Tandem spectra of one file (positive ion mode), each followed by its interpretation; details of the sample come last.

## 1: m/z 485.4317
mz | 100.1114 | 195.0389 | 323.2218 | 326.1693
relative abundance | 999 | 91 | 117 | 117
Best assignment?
Small ions: 100.1114 C6H14N+. Ranked ion formulas (unconfirmed): C28H57N2O4+ (score 0.49, explains 61%). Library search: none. RT = 3.2 min

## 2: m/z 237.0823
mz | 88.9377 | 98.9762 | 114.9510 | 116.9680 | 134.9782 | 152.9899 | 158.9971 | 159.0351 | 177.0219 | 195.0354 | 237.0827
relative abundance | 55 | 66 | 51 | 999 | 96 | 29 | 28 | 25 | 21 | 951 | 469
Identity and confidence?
Probably not a sample metabolite as such: calcium adduct ion, CaC8H21O3S+. (p = 0.93). RT = 3.4 min

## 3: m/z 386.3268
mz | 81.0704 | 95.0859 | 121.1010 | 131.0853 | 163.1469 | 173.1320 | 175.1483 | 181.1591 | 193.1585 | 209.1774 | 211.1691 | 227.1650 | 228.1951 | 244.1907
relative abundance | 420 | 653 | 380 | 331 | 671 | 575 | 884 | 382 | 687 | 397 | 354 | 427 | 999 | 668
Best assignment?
Small ions: 131.0853 C10H11+, 121.1010 C9H13+, 95.0859 C7H11+, 81.0704 C6H9+. Ranked ion formulas (unconfirmed): C22H44NO4+ (score 0.71, explains 86%). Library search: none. RT = 3.4 min

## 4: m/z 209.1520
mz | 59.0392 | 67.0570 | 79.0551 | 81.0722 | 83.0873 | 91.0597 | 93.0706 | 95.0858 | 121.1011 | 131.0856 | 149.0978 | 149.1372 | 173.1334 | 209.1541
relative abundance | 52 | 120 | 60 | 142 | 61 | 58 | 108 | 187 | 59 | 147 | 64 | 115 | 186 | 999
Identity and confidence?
The ion is C13H21O2+. A better scan would help confirm this. RT = 3.4 min

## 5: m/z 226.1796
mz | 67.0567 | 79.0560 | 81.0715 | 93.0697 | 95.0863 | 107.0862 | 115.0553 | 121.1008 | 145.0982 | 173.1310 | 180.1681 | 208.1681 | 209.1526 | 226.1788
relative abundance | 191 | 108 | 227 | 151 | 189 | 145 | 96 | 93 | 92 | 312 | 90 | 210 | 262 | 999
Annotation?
Mass differences fit NH3 to 209.1526. The ion is C13H24NO2+. RT = 3.4 min

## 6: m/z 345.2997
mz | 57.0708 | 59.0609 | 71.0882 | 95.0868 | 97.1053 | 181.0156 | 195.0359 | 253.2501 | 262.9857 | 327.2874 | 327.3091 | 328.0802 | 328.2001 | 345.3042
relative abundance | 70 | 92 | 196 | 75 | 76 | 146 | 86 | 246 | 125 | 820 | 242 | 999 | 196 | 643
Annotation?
Small ions: 59.0609 C2H7N2+, 57.0708 C4H9+. No formula scored well. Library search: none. RT = 3.4 min

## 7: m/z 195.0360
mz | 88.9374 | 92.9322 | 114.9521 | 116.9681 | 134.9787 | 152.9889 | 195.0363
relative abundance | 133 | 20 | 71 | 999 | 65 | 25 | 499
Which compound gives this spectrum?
Likely inorganic or metal-containing ion. (p = 0.80). RT = 4.1 min

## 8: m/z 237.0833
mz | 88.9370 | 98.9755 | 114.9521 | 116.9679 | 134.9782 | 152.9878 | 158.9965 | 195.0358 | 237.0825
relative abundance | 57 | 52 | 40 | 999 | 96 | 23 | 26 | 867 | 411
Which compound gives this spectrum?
Probably not a sample metabolite as such: calcium adduct ion, CaC8H21O3S+. (p = 0.93). RT = 4.1 min

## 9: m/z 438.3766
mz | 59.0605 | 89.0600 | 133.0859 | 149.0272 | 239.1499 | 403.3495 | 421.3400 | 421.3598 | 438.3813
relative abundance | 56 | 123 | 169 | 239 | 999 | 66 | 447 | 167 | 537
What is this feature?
Ion C23H52NO6+, likely [M+NH4]+ of C23H48O6; structure open. A better scan would help confirm this. (p = 0.79). RT = 4.2 min.
Possible structures for C23H48O6 [M+NH4]+ (probability): 2-[2-[2-[2-(2-tridecoxyethoxy)ethoxy]ethoxy]ethoxy]ethanol, CCCCCCCCCCCCCOCCOCCOCCOCCOCCO, p=0.18; something else, p=0.82

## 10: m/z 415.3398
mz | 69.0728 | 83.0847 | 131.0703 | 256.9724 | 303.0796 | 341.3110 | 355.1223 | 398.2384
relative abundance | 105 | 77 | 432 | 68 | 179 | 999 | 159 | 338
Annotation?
The ion is C24H47O5+. A better scan would help confirm this. RT = 4.3 min

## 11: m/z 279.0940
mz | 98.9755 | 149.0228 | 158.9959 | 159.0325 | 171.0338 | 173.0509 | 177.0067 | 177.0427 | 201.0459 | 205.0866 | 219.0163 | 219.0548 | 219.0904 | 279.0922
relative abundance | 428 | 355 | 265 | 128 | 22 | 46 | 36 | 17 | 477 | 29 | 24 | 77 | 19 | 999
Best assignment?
[M+H]+ of C18H15OP: Triphenylphosphine oxide, O=P(c1ccccc1)(c1ccccc1)c1ccccc1, or an isomer much like it. RT = 4.4 min

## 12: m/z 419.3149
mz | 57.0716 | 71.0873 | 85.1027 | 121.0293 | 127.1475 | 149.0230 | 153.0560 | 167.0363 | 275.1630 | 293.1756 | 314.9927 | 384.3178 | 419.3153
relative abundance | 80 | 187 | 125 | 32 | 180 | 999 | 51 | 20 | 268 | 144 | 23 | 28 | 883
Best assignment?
[M+H]+ of C26H42O4; a weak lead is Diisononyl phthalate, CC(C)CCCCCCOC(=O)c1ccccc1C(=O)OCCCCCCC(C)C or something close to it. Likely class: Benzene and substituted derivatives. (p = 0.60). RT = 5.1 min.
Possible structures for C26H42O4 [M+H]+ (probability): Diisononyl phthalate, CC(C)CCCCCCOC(=O)c1ccccc1C(=O)OCCCCCCC(C)C, p=0.60; Bis(3,5,5-trimethylhexyl) phthalate, CC(CCOC(=O)c1ccccc1C(=O)OCCC(C)CC(C)(C)C)CC(C)(C)C, p=0.08; something else, p=0.32

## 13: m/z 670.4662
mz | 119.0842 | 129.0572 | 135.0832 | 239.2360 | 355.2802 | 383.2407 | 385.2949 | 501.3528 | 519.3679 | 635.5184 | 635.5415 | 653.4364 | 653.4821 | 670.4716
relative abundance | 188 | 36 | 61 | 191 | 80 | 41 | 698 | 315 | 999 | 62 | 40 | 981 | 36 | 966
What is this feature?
Peaks explained: 653.4364 C40H61O7+, 519.3679 C31H51O6+, 385.2949 C22H41O5+, 383.2407 C21H35O6+, 239.2360 C16H31O+. Tentative composition C40H64NO7+. (p = 0.62). RT = 5.2 min

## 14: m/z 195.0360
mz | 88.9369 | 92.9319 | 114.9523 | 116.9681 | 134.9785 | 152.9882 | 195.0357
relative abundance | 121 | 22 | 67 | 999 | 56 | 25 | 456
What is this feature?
Likely inorganic or metal-containing ion. (p = 0.80). RT = 5.3 min

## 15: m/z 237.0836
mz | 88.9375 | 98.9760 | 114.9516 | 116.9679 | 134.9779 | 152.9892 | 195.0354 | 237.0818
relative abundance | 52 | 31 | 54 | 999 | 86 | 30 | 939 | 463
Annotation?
Probably not a sample metabolite as such: calcium adduct ion, CaC8H21O3S+. (p = 0.93). RT = 5.3 min

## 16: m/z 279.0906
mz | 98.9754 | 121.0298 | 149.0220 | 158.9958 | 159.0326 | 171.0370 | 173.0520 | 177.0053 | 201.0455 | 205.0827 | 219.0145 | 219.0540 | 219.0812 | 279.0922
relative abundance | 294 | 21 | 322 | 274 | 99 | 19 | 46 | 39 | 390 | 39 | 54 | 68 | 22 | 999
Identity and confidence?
Mass differences fit C6H6 to 201.0455. [M+H]+ of C18H15OP: Triphenylphosphine oxide, O=P(c1ccccc1)(c1ccccc1)c1ccccc1, or an isomer much like it. RT = 5.3 min

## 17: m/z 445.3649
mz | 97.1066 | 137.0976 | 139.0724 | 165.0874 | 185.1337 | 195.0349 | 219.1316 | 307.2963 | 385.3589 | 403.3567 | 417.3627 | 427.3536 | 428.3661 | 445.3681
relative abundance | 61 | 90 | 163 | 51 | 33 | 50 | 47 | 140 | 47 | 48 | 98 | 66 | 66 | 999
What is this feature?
Mass differences fit H2O to 427.3536, C2H2O to 403.3567. Tentative composition C29H49O3+. A better scan would help confirm this. RT = 5.3 min

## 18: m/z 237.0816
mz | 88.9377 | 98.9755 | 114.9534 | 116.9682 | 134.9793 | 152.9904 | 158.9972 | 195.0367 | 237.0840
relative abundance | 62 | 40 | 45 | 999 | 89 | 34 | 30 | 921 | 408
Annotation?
Probably not a sample metabolite as such: calcium adduct ion, CaC8H21O3S+. (p = 0.93). RT = 5.4 min

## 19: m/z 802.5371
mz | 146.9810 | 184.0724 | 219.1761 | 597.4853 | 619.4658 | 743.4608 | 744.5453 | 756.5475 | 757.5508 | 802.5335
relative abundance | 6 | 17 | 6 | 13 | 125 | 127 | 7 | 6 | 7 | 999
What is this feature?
Mass differences fit C3H9N to 743.4608. Likely the lipid PC 36:5 (C44H78NO8P, [M+Na]+). (p = 0.86). RT = 5.9 min

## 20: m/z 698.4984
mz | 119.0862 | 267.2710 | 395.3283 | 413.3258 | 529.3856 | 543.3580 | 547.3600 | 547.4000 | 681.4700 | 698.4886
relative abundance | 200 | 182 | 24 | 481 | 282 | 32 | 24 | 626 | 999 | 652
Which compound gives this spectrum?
Mass differences fit NH3 to 681.4700. Small ions: 119.0862 C9H11+. Ranked ion formulas (unconfirmed): C42H68NO7+ (score 0.73, explains 74%). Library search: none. RT = 5.9 min

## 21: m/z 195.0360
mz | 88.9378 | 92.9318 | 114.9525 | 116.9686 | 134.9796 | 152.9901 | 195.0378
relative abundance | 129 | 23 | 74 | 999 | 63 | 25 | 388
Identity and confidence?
Likely inorganic or metal-containing ion. (p = 0.80). RT = 7.7 min

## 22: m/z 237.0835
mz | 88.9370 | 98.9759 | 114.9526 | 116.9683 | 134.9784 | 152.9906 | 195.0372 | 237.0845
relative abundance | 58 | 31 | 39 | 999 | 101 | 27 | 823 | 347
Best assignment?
Probably not a sample metabolite as such: calcium adduct ion, CaC8H21O3S+. (p = 0.93). RT = 7.9 min

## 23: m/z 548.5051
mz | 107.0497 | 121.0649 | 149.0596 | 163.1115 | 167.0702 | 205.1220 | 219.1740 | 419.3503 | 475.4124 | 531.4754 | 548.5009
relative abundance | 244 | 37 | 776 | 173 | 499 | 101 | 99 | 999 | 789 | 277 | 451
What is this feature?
[M+NH4]+ of C35H62O3; probably Irganox 1076, CCCCCCCCCCCCCCCCCCOC(=O)CCc1cc(C(C)(C)C)c(O)c(C(C)(C)C)c1 or a near isomer. Likely class: Fatty Acyls. (p = 0.81). RT = 8.2 min.
Possible structures for C35H62O3 [M+NH4]+ (probability): Irganox 1076, CCCCCCCCCCCCCCCCCCOC(=O)CCc1cc(C(C)(C)C)c(O)c(C(C)(C)C)c1, p=0.81; something else, p=0.19

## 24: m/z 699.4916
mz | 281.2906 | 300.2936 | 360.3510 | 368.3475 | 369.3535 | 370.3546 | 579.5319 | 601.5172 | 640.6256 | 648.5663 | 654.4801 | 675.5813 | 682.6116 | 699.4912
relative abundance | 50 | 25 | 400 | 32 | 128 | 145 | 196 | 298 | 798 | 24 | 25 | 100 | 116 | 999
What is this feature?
Mass differences fit H3PO4 to 601.5172. Tentative composition C37H73NaO8P+. A better scan would help confirm this. (p = 0.82). RT = 9.3 min

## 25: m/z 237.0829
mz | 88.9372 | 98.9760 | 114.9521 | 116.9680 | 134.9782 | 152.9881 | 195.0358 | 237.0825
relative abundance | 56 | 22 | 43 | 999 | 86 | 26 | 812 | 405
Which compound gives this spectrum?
Probably not a sample metabolite as such: calcium adduct ion, CaC8H21O3S+. (p = 0.93). RT = 9.5 min

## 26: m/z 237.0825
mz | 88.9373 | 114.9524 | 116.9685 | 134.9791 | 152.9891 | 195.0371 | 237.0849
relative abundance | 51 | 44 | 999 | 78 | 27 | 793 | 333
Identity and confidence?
Probably not a sample metabolite as such: calcium adduct ion, CaC8H21O3S+. (p = 0.93). RT = 9.8 min

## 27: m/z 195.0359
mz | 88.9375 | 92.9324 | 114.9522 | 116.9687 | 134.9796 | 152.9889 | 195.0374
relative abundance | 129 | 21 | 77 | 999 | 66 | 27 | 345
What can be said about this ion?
Likely inorganic or metal-containing ion. (p = 0.80). RT = 9.8 min

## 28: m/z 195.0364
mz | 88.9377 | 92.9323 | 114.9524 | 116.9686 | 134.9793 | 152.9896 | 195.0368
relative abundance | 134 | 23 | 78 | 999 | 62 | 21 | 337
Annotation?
Likely inorganic or metal-containing ion. (p = 0.80). RT = 11.2 min

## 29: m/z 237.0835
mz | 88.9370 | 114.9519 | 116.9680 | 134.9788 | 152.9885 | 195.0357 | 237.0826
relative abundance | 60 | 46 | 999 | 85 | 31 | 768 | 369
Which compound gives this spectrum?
Probably not a sample metabolite as such: calcium adduct ion, CaC8H21O3S+. (p = 0.93). RT = 11.2 min

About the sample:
Organism or sample type: Homo sapiens
Material: fasted plasma
Method: positive mode QTOF
Clinical group: bipolar disorder (type I)
Title: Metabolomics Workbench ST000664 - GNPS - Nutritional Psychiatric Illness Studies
